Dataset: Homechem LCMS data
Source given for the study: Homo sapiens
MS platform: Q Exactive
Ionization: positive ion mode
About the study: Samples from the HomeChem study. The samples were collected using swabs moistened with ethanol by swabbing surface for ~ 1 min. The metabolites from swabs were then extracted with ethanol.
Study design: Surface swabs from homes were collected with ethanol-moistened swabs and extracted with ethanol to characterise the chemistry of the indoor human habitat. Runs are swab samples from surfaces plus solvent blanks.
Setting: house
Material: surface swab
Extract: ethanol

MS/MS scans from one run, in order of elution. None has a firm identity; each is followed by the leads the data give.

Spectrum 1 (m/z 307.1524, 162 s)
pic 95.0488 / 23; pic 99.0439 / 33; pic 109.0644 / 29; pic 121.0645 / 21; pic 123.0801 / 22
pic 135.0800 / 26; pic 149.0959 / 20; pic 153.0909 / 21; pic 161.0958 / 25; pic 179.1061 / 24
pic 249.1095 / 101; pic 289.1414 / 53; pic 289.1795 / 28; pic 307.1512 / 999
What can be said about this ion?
Ion C15H24NaO5+, likely [M+Na]+ of C15H24O5; structure open. A better scan would help confirm this.
Structure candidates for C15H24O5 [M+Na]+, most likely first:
  Dihydroartemisinin, CC1CCC2C(C)C(O)OC3OC4(C)CCC1C32OO4 (0.28)
  none of these (0.72)
Peaks:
  307.1512: C15H24NaO5+ precursor
  289.1414: C15H22NaO4+ loss of H2O
  249.1095: C12H18NaO4+ loss of C3H6O
  179.1061: C11H15O2+
  161.0958: C11H13O+
  153.0909: C9H13O2+
  149.0959: C10H13O+
  135.0800: C9H11O+
  123.0801: C8H11O+
  121.0645: C8H9O+
  109.0644: C7H9O+
  99.0439: C5H7O2+
  95.0488: C6H7O+

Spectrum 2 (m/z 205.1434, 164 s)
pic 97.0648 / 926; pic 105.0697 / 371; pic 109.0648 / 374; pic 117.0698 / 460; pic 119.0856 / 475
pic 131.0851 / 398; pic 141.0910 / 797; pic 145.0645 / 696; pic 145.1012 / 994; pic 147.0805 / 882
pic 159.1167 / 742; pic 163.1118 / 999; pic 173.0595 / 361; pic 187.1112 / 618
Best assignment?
Ion C10H21O4+, likely [M+H]+ of C10H20O4; structure open.

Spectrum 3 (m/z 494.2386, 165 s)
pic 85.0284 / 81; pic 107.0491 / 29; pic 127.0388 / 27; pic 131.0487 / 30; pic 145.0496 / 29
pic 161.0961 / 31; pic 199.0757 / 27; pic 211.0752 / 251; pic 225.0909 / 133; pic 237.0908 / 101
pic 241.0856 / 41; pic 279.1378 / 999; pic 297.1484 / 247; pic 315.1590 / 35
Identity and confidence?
Ion C25H36NO9+, likely [M+NH4]+ of C25H32O9; structure open. Some main peaks are unassigned, so the spectrum may be mixed.

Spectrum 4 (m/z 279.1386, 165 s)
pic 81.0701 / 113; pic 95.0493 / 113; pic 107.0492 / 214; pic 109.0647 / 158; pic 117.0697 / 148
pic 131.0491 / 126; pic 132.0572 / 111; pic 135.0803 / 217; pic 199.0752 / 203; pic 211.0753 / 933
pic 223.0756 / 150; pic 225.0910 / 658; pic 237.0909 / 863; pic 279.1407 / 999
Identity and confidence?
Neutral losses: C3H6 to 237.0909, C4H8 to 223.0756, C5H8 to 211.0753. Ranked ion formulas (unconfirmed): C19H19O2+, score 0.76. Assuming C19H19O2+: main product ions: 237.0909 C16H13O2+, 225.0910 C15H13O2+, 223.0756 C15H11O2+, 211.0753 C14H11O2+, 199.0752 C13H11O2+, 135.0803 C9H11O+, 131.0491 C9H7O+, 117.0697 C9H9+, 109.0647 C7H9O+, 107.0492 C7H7O+, 95.0493 C6H7O+, 81.0701 C6H9+. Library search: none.

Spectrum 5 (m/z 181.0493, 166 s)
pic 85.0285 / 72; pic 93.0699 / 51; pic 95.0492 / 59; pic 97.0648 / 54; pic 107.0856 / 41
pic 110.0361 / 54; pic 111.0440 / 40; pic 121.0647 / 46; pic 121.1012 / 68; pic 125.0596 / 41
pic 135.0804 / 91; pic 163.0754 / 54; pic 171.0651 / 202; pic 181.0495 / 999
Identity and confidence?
Composition C9H9O4+; not identified further.
Peaks:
  181.0495: C9H9O4+ precursor
  125.0596: C7H9O2+ loss of C2O2
  111.0440: C6H7O2+ loss of C3H2O2
  110.0361: C6H6O2+•
  97.0648: C6H9O+ loss of C3O3
  95.0492: C6H7O+ loss of C3H2O3
  93.0699: C7H9+ loss of C2O4
  85.0285: C4H5O2+ loss of C5H4O2

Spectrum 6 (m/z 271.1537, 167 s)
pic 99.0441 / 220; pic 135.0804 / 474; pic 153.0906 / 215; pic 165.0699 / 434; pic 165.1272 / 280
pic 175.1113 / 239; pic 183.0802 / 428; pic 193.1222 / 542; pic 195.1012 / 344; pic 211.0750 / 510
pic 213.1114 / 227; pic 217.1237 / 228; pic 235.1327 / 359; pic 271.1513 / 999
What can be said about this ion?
Neutral losses: 2 H2O to 235.1327. Small ions: 165.1272 C11H17O+, 135.0804 C9H11O+, 99.0441 C5H7O2+. No formula scored well. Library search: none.

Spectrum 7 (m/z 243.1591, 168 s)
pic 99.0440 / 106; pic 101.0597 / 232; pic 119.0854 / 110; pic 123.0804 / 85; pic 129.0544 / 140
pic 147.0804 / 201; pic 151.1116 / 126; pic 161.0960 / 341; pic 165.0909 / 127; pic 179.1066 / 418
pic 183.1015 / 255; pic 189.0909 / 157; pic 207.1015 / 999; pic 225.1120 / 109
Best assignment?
Ion C13H23O4+, likely [M+H]+ of C13H22O4; structure open.
Peaks:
  183.1015: C10H15O3+ loss of C3H8O
  179.1066: C11H15O2+ loss of C2H8O2
  165.0909: C10H13O2+ loss of C3H10O2
  161.0960: C11H13O+ loss of C2H10O3
  151.1116: C10H15O+ loss of C3H8O3
  147.0804: C10H11O+ loss of C3H12O3
  129.0544: C6H9O3+
  123.0804: C8H11O+
  119.0854: C9H11+
  101.0597: C5H9O2+
  99.0440: C5H7O2+

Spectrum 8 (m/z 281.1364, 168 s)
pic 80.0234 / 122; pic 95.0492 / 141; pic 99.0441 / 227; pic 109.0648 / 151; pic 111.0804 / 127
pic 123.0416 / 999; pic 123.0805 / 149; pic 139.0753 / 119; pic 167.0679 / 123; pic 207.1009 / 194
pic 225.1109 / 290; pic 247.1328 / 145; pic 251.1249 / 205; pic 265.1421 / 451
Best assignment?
Ion C13H22NaO5+, likely [M+Na]+ of C13H22O5; structure open. A better scan would help confirm this.
Peaks:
  251.1249: C12H20NaO4+ loss of CH2O
  207.1009: C12H15O3+ loss of CH7NaO2
  167.0679: C7H12NaO3+
  139.0753: C8H11O2+
  123.0805: C8H11O+
  123.0416: C5H8NaO2+
  111.0804: C7H11O+
  109.0648: C7H9O+
  99.0441: C5H7O2+
  95.0492: C6H7O+

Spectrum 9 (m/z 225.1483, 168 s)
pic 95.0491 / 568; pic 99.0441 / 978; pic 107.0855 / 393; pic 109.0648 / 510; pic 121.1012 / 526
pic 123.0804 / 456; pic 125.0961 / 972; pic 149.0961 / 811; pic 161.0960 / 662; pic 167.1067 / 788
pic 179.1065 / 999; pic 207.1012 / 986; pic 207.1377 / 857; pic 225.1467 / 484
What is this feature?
Ion C13H21O3+, likely [M+H]+ of C13H20O3; structure open.
Peaks:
  225.1467: C13H21O3+ precursor
  207.1377: C13H19O2+ loss of H2O
  179.1065: C11H15O2+ loss of C2H6O
  167.1067: C10H15O2+ loss of C3H6O
  161.0960: C11H13O+ loss of C2H8O2
  149.0961: C10H13O+ loss of C3H8O2
  125.0961: C8H13O+
  123.0804: C8H11O+
  121.1012: C9H13+
  109.0648: C7H9O+
  107.0855: C8H11+
  99.0441: C5H7O2+
  95.0491: C6H7O+

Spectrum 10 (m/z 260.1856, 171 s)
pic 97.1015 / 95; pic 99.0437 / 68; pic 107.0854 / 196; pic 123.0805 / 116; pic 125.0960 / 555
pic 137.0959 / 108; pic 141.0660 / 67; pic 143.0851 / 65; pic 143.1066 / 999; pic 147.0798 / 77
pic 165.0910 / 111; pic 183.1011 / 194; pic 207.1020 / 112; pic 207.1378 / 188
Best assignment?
Ion C13H26NO4+, likely [M+NH4]+ of C13H22O4; structure open.
Peaks:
  207.1378: C13H19O2+ loss of 2 H2O + NH3
  183.1011: C10H15O3+ loss of C3H11NO
  165.0910: C10H13O2+ loss of C3H13NO2
  147.0798: C10H11O+
  143.1066: C8H15O2+
  143.0851: C11H11+
  137.0959: C9H13O+
  125.0960: C8H13O+
  123.0805: C8H11O+
  107.0854: C8H11+
  99.0437: C5H7O2+
  97.1015: C7H13+

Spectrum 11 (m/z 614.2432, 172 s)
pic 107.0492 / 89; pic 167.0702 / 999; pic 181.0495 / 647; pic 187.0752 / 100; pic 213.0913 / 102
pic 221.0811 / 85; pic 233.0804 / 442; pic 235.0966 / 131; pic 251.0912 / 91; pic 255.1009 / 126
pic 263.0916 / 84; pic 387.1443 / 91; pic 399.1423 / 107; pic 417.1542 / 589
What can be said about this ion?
Tentatively COc1cc(C(=O)C2COC(c3cc(OC)c(OC4OC(CO)C(O)C(O)C4O)c(OC)c3)C2CO)cc(OC)c1O or a related isomer (C28H36O14, [M+NH4]+). Class: Lignan glycosides.
Peaks:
  417.1542: C22H25O8+
  387.1443: C21H23O7+
  263.0916: C14H15O5+
  255.1009: C16H15O3+
  251.0912: C13H15O5+
  235.0966: C13H15O4+
  233.0804: C13H13O4+
  221.0811: C12H13O4+
  213.0913: C14H13O2+
  187.0752: C12H11O2+
  181.0495: C9H9O4+
  167.0702: C9H11O3+
  107.0492: C7H7O+

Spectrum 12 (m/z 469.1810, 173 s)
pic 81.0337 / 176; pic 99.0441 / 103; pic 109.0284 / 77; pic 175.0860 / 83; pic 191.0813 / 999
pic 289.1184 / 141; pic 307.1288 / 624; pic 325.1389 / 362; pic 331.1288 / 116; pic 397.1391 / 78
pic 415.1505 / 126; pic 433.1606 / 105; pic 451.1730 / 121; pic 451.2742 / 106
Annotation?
Tentative composition C21H29N2O10+.
Peaks:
  451.1730: C21H27N2O9+ loss of H2O
  433.1606: C21H25N2O8+ loss of 2 H2O
  415.1505: C21H23N2O7+ loss of 3 H2O
  397.1391: C21H21N2O6+ loss of H8O4
  331.1288: C17H19N2O5+
  325.1389: C15H21N2O6+
  307.1288: C15H19N2O5+
  289.1184: C15H17N2O4+
  191.0813: C10H11N2O2+
  175.0860: C10H11N2O+
  109.0284: C6H5O2+
  99.0441: C5H7O2+
  81.0337: C5H5O+

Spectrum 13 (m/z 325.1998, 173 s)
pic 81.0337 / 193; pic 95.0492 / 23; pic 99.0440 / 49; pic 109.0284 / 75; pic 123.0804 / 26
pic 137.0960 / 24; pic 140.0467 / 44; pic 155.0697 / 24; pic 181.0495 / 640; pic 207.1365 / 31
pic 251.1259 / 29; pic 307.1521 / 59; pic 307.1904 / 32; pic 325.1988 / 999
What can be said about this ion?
Ranked ion formulas (unconfirmed): C18H29O5+, score 0.69. Assuming C18H29O5+: fragment formulas: 307.1904 C18H27O4+, 181.0495 C9H9O4+, 123.0804 C8H11O+, 109.0284 C6H5O2+, 99.0440 C5H7O2+, 81.0337 C5H5O+. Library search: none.

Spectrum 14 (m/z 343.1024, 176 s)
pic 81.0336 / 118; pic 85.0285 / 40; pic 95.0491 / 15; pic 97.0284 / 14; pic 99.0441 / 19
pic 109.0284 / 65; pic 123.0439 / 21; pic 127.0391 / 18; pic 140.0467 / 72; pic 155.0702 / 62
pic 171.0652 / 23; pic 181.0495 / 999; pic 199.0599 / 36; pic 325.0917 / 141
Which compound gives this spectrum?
Tentatively COc1cc(C(=O)OCC2OC(O)C(O)C(O)C2O)cc(OC)c1O or a related isomer (C15H20O10, [M+H-H2O]+). Class: Tannins.
Structure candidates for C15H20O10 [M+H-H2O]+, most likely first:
  COc1cc(C(=O)OCC2OC(O)C(O)C(O)C2O)cc(OC)c1O (0.59)
  Benzoic acid + 1O, 2MeO, O-Hex, COc1cc(C(=O)OC2OC(CO)C(O)C(O)C2O)cc(OC)c1O (0.05)
  none of these (0.36)
Peaks:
  325.0917: C15H17O8+ loss of H2O
  181.0495: C9H9O4+
  155.0702: C8H11O3+
  109.0284: C6H5O2+
  85.0285: C4H5O2+
  81.0336: C5H5O+

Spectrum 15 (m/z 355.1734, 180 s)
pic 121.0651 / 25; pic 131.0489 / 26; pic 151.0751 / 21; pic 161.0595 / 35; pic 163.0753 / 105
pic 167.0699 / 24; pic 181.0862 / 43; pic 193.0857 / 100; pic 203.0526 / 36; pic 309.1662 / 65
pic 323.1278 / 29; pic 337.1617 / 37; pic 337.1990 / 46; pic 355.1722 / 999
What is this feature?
Neutral losses: H2O to 337.1617. Small ions: 121.0651 C8H9O+. Ranked ion formulas (unconfirmed): C16H28NaO7+, score 0.13. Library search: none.

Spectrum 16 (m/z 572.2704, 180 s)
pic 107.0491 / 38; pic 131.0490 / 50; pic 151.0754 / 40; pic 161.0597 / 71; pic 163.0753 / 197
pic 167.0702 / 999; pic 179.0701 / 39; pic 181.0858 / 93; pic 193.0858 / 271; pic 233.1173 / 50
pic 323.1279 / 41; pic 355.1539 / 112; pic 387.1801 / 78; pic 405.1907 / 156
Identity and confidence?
Tentatively Ssioriside, COc1cc(CC(CO)C(COC2OCC(O)C(O)C2O)Cc2cc(OC)c(O)c(OC)c2)cc(OC)c1O or a related isomer (C27H38O12, [M+NH4]+). Class: Lignan glycosides.
Structure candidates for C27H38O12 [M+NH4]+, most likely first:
  Ssioriside, COc1cc(CC(CO)C(COC2OCC(O)C(O)C2O)Cc2cc(OC)c(O)c(OC)c2)cc(OC)c1O (0.69)
  none of these (0.31)
Peaks:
  405.1907: C22H29O7+
  233.1173: C14H17O3+
  193.0858: C11H13O3+
  181.0858: C10H13O3+
  167.0702: C9H11O3+
  163.0753: C10H11O2+
  161.0597: C10H9O2+
  151.0754: C9H11O2+
  131.0490: C9H7O+

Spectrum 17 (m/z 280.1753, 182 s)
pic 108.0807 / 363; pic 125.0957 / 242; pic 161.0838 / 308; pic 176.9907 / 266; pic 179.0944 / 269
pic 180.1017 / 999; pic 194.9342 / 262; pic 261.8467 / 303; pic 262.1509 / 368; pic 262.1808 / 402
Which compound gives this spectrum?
Composition C12H26NO6+; not identified further. A better scan would help confirm this.
Peaks:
  180.1017: C10H14NO2+
  179.0944: C10H13NO2+•
  161.0838: C10H11NO+•
  125.0957: C8H13O+

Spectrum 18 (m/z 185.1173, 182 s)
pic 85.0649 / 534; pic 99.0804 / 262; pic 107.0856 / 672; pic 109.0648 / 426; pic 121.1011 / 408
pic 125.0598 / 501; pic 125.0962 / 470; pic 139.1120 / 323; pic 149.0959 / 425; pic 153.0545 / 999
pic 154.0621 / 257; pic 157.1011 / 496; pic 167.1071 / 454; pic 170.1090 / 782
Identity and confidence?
Ion C10H17O3+, likely [M+H]+ of C10H16O3; structure open.
Peaks:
  167.1071: C10H15O2+ loss of H2O
  149.0959: C10H13O+ loss of 2 H2O
  139.1120: C9H15O+ loss of CH2O2
  125.0962: C8H13O+ loss of C2H4O2
  125.0598: C7H9O2+ loss of C3H8O
  121.1011: C9H13+ loss of CH2O2 + H2O
  109.0648: C7H9O+ loss of C3H8O2
  107.0856: C8H11+ loss of C2H6O3
  99.0804: C6H11O+ loss of C4H6O2
  85.0649: C5H9O+

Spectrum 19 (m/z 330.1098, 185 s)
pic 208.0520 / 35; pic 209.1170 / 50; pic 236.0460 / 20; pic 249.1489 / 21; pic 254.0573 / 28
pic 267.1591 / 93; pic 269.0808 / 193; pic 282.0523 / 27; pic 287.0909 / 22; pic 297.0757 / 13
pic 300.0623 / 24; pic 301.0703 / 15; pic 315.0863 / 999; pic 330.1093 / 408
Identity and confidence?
Reads as metal adduct ion.

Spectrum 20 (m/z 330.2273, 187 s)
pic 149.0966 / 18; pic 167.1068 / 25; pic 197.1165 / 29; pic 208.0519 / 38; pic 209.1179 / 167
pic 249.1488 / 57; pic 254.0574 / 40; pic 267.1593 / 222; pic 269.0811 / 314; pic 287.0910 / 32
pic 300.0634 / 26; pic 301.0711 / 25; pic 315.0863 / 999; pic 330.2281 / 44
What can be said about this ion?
Composition C17H32NO5+; not identified further. A better scan would help confirm this. Some main peaks are unassigned, so the spectrum may be mixed.

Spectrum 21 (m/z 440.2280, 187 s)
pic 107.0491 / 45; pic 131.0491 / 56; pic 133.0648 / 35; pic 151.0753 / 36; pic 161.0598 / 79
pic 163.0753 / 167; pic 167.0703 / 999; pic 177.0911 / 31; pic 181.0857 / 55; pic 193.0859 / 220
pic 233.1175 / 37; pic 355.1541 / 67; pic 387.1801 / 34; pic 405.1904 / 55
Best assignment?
[M+NH4]+ of C22H30O8; best candidate, uncertain: 5,5'-Dimethoxysecoisolariciresinol, COc1cc(CC(CO)C(CO)Cc2cc(OC)c(O)c(OC)c2)cc(OC)c1O. Class: Dibenzylbutane lignans.
Structure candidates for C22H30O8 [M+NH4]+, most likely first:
  5,5'-Dimethoxysecoisolariciresinol, COc1cc(CC(CO)C(CO)Cc2cc(OC)c(O)c(OC)c2)cc(OC)c1O (0.54)
  none of these (0.46)
Peaks:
  405.1904: C22H29O7+ loss of H2O + NH3
  355.1541: C21H23O5+ loss of CH11NO3
  193.0859: C11H13O3+
  181.0857: C10H13O3+
  167.0703: C9H11O3+
  163.0753: C10H11O2+
  161.0598: C10H9O2+
  131.0491: C9H7O+
  107.0491: C7H7O+

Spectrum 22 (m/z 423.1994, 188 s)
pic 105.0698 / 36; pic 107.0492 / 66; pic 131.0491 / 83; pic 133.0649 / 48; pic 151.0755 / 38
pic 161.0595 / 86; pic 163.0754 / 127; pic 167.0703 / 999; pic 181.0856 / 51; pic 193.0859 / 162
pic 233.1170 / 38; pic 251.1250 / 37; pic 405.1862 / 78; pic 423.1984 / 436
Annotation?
[M+H]+ of C22H30O8; best candidate, uncertain: 5,5'-Dimethoxysecoisolariciresinol, COc1cc(CC(CO)C(CO)Cc2cc(OC)c(O)c(OC)c2)cc(OC)c1O. Class: Dibenzylbutane lignans.
Structure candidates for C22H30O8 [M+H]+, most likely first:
  5,5'-Dimethoxysecoisolariciresinol, COc1cc(CC(CO)C(CO)Cc2cc(OC)c(O)c(OC)c2)cc(OC)c1O (0.56)
  COc1cc(CC(O)C(O)CC(O)CCc2cc(OC)c(O)c(OC)c2)ccc1O (0.04)
  none of these (0.40)
Peaks:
  423.1984: C22H31O8+ precursor
  193.0859: C11H13O3+
  181.0856: C10H13O3+
  167.0703: C9H11O3+
  163.0754: C10H11O2+
  161.0595: C10H9O2+
  133.0649: C9H9O+
  131.0491: C9H7O+
  107.0492: C7H7O+

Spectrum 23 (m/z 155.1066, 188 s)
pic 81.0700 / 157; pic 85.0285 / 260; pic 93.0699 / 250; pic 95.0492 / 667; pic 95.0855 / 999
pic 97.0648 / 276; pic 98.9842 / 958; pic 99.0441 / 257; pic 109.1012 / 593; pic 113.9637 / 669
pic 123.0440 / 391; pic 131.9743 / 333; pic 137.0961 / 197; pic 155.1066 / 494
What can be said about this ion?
Ion C9H15O2+, likely [M+H]+ of C9H14O2; structure open.
Peaks:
  155.1066: C9H15O2+ precursor
  137.0961: C9H13O+ loss of H2O
  109.1012: C8H13+ loss of CH2O2
  99.0441: C5H7O2+ loss of C4H8
  97.0648: C6H9O+ loss of C3H6O
  95.0855: C7H11+ loss of C2H4O2
  95.0492: C6H7O+ loss of C3H8O
  93.0699: C7H9+ loss of C2H6O2
  85.0285: C4H5O2+ loss of C5H10
  81.0700: C6H9+ loss of C3H6O2

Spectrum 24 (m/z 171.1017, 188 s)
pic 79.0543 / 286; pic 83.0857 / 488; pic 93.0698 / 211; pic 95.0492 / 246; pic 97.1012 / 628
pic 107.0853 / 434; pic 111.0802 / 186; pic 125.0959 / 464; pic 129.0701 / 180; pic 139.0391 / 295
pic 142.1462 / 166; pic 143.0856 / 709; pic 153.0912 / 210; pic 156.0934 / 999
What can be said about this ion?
Ion C9H15O3+, likely [M+H]+ of C9H14O3; structure open.
Peaks:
  153.0912: C9H13O2+ loss of H2O
  125.0959: C8H13O+ loss of CH2O2
  111.0802: C7H11O+ loss of C2H4O2
  107.0853: C8H11+ loss of CH2O2 + H2O
  97.1012: C7H13+ loss of C2H2O3
  95.0492: C6H7O+ loss of C3H8O2
  93.0698: C7H9+ loss of C2H6O3
  83.0857: C6H11+ loss of C3H4O3
  79.0543: C6H7+ loss of C3H8O3

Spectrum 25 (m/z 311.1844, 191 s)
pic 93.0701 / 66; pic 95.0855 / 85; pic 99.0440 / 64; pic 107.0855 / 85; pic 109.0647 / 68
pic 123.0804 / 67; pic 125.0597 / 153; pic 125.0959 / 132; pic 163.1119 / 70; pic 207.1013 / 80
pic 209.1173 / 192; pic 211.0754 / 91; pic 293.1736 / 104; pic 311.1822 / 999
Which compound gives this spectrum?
Neutral losses: H2O to 293.1736. Ranked ion formulas (unconfirmed): C17H27O5+, score 0.86. Assuming C17H27O5+: fragments: 293.1736 C17H25O4+, 209.1173 C12H17O3+, 207.1013 C12H15O3+, 163.1119 C11H15O+, 125.0959 C8H13O+, 125.0597 C7H9O2+, 123.0804 C8H11O+, 109.0647 C7H9O+, 107.0855 C8H11+, 99.0440 C5H7O2+, 95.0855 C7H11+, 93.0701 C7H9+. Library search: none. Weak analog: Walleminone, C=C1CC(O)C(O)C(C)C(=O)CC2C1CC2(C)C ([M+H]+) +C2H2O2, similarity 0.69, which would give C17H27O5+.

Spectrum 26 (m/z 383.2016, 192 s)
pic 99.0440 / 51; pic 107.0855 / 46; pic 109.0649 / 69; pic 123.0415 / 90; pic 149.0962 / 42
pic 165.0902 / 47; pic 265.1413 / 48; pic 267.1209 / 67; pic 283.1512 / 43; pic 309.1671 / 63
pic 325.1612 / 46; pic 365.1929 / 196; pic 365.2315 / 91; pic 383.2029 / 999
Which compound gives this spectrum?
Small ions: 149.0962 C10H13O+, 109.0649 C7H9O+, 107.0855 C8H11+, 99.0440 C5H7O2+. No formula scored well. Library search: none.

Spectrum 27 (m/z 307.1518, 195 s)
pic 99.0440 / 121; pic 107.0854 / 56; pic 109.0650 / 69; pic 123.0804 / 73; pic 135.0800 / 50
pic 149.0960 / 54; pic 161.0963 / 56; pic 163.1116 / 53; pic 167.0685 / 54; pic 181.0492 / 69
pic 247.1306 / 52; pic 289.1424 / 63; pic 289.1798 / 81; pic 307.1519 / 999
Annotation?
Ion C15H24NaO5+, likely [M+Na]+ of C15H24O5; structure open.
Peaks:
  307.1519: C15H24NaO5+ precursor
  247.1306: C13H20NaO3+ loss of C2H4O2
  181.0492: C9H9O4+
  167.0685: C7H12NaO3+
  163.1116: C11H15O+
  161.0963: C11H13O+
  149.0960: C10H13O+
  135.0800: C9H11O+
  123.0804: C8H11O+
  109.0650: C7H9O+
  107.0854: C8H11+
  99.0440: C5H7O2+

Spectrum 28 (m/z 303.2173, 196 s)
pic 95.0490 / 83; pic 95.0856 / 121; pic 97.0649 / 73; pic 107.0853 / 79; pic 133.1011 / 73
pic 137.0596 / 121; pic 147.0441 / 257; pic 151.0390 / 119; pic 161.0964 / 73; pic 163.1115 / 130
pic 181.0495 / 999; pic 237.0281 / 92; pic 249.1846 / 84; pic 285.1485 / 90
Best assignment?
Tentative composition C16H31O5+. A better scan would help confirm this.

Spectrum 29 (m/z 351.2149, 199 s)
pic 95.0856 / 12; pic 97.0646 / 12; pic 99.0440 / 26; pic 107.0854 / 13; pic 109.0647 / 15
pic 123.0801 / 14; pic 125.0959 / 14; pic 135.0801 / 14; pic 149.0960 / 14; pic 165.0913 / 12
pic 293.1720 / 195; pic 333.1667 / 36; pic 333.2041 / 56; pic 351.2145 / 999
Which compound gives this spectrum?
Tentative composition C18H32NaO5+.
Peaks:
  351.2145: C18H32NaO5+ precursor
  333.2041: C18H30NaO4+ loss of H2O
  293.1720: C15H26NaO4+ loss of C3H6O
  165.0913: C10H13O2+
  149.0960: C10H13O+
  135.0801: C9H11O+
  125.0959: C8H13O+
  123.0801: C8H11O+
  109.0647: C7H9O+
  107.0854: C8H11+
  99.0440: C5H7O2+
  97.0646: C6H9O+
  95.0856: C7H11+
